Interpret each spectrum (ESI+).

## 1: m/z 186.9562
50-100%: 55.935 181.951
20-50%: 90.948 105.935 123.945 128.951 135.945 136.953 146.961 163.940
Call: Likely inorganic or metal-containing ion. Retention time: 9.1 min.

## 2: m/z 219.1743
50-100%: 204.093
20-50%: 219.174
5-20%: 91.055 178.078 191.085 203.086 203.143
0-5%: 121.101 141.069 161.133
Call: Ion C15H23O+, likely [M+H]+ of C15H22O; structure open. Retention time: 9.1 min.

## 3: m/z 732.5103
50-100%: 59.050 [C3H7O+] 117.055 [C5H9O3+]
5-20%: 117.091 [C6H13O2+] 219.012
0-5%: 57.034 89.060 131.071
Call: Tentative composition C35H74NO14+. Retention time: 9.1 min.
Structure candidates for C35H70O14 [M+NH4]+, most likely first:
  CC(O)COC(C)COC(C)COC(C)COC(C)COC(C)COC(C)COC(C)COC(C)COC(C)COC(C)COCC(=O)O (in silico) (10%)
  none of these (90%)

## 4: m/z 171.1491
50-100%: 72.045 [C3H6NO+ (C6H13N lost)] 89.071 [C3H9N2O+ (C6H10 lost)] 171.149 [C9H19N2O+ (precursor)]
20-50%: 83.086 [C6H11+ (C3H8N2O lost)]
5-20%: 55.055 [C4H7+] 143.086
0-5%: 148.977 156.094
Call: Ion C9H19N2O+, likely [M+H]+ of C9H18N2O; structure open. Retention time: 9.1 min.
Structure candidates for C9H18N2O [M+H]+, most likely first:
  3-Cyclohexyl-1,1-dimethylurea, CN(C)C(=O)NC1CCCCC1 (24%)
  none of these (76%)

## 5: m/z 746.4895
50-100%: 59.050 [C3H7O+] 131.070 [C6H11O3+]
5-20%: 103.076 [C5H11O2+] 117.092 [C6H13O2+]
0-5%: 57.034 73.029 117.055 [C5H9O3+] 189.111
Call: Tentative composition C35H72NO15+. Retention time: 9.1 min.

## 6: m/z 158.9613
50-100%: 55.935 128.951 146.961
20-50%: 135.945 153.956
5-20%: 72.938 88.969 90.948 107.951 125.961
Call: Likely inorganic or metal-containing ion. Retention time: 9.2 min.

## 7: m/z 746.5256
50-100%: 59.050 [C3H7O+] 73.029 [C3H5O2+] 131.070 [C6H11O3+]
5-20%: 57.034 [C3H5O+] 103.076 [C5H11O2+] 113.060 [C6H9O2+] 117.091 [C6H13O2+] 189.112 [C9H17O4+]
0-5%: 85.065 117.054 [C5H9O3+]
Call: Tentatively CC(O)COC(C)COC(C)COC(C)COC(C)COC(C)COC(C)COC(C)COC(C)COC(C)COC(C)COCCC(=O)O (C36H72O14, [M+NH4]+). Retention time: 9.3 min.
Structure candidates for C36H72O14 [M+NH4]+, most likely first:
  CC(O)COC(C)COC(C)COC(C)COC(C)COC(C)COC(C)COC(C)COC(C)COC(C)COC(C)COCCC(=O)O (67%)
  none of these (33%)

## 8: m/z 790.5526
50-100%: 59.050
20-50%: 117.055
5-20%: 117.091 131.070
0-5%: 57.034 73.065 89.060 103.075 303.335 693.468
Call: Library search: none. Formula: undetermined. By mass alone: 131.070 C6H11O3+, 117.091 C6H13O2+, 117.055 C5H9O3+. Retention time: 9.4 min.

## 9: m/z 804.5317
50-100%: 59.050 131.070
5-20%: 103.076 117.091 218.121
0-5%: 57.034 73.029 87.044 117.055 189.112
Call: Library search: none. Formula: undetermined. By mass alone: 131.070 C6H11O3+, 117.091 C6H13O2+, 103.076 C5H11O2+. Retention time: 9.5 min.

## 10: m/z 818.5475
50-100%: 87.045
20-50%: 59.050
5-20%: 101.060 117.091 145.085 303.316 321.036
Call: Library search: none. Formula: undetermined. By mass alone: 117.091 C6H13O2+, 101.060 C5H9O2+, 87.045 C4H7O2+. Retention time: 9.5 min.

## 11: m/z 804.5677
50-100%: 59.050 [C3H7O+] 73.029 [C3H5O2+] 131.070 [C6H11O3+]
5-20%: 57.034 [C3H5O+] 103.076 [C5H11O2+] 113.060 [C6H9O2+] 117.091 [C6H13O2+] 218.270
0-5%: 117.055 189.112 [C9H17O4+]
Call: Tentatively CC(O)COC(C)COC(C)COC(C)COC(C)COC(C)COC(C)COC(C)COC(C)COC(C)COC(C)COC(C)COCCC(=O)O (C39H78O15, [M+NH4]+). Retention time: 9.5 min.
Structure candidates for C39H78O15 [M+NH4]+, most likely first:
  CC(O)COC(C)COC(C)COC(C)COC(C)COC(C)COC(C)COC(C)COC(C)COC(C)COC(C)COC(C)COCCC(=O)O (66%)
  none of these (34%)

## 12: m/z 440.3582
50-100%: 59.050 [C3H7O+] 283.263 340.321 [C21H42NO2+]
20-50%: 57.071 [C4H9+] 62.061 102.092
5-20%: 85.065 [C5H9O+] 115.112 [C7H15O+] 173.154 [C10H21O2+] 300.290
Call: Ion formula C22H50NO7+; adduct and structure open. This scan alone may not settle the call. Retention time: 9.6 min.

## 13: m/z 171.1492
50-100%: 72.045 [C3H6NO+ (C6H13N lost)] 89.071 [C3H9N2O+ (C6H10 lost)] 171.149 [C9H19N2O+ (precursor)]
20-50%: 83.086 [C6H11+ (C3H8N2O lost)]
5-20%: 55.055 [C4H7+]
0-5%: 69.070 143.086 156.093
Call: Ion C9H19N2O+, likely [M+H]+ of C9H18N2O; structure open. Retention time: 9.6 min.
Structure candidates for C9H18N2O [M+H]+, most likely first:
  3-Cyclohexyl-1,1-dimethylurea, CN(C)C(=O)NC1CCCCC1 (24%)
  none of these (76%)

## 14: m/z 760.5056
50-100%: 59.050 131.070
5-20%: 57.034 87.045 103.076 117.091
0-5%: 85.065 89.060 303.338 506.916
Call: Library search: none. Formula: undetermined. By mass alone: 131.070 C6H11O3+, 117.091 C6H13O2+, 103.076 C5H11O2+, 87.045 C4H7O2+. Retention time: 9.6 min.

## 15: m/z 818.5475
50-100%: 59.050 [C3H7O+]
20-50%: 87.045 [C4H7O2+] 131.070 [C6H11O3+]
5-20%: 103.076 [C5H11O2+] 117.091 [C6H13O2+]
0-5%: 145.085 703.815
Call: Tentative composition C39H80NO16+. Retention time: 9.6 min.

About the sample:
Source given for the study: environmental samples
Acquired on: Q Exactive HF
Preparation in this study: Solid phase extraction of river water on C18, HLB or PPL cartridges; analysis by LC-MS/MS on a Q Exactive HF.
This injection: extract: HLB solid phase extraction; material: river water dissolved organic matter
Study: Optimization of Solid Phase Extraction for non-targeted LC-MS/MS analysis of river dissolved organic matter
Tags: DOM, River, Non-targeted metabolomics, SPE, LC-MS/MS
